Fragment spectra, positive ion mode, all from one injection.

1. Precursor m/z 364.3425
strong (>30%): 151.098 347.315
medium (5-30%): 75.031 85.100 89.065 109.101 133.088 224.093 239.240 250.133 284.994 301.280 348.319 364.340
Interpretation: Mass differences fit NH3 to 347.315. By mass alone: 85.100 C6H13+. Formula: undetermined. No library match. Eluted at 450 s.

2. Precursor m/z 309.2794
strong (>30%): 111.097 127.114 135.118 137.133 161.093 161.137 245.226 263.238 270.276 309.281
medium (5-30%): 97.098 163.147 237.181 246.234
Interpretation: Best ion formula, uncertain: C20H37O2+. Much of the strong signal is not assigned to this ion. Eluted at 451 s.

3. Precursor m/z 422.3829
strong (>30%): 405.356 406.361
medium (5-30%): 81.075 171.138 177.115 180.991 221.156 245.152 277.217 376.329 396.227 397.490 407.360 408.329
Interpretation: Mass differences fit NH3 to 405.356. Tentative formulas, best first: C30H48N+ (23% of fragment height). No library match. Eluted at 470 s.

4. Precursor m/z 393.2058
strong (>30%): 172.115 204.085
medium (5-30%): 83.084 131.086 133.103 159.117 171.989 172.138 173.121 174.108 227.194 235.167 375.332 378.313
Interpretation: By mass alone: 159.117 C12H15+, 131.086 C10H11+. Formula: undetermined. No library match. Eluted at 479 s.

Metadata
Organism or sample type: Homo sapiens
Acquired on: maXis (Bruker Daltonics maXis series)
Preparation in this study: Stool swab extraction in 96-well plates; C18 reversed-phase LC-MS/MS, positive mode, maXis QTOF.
This injection: material: human stool
Study: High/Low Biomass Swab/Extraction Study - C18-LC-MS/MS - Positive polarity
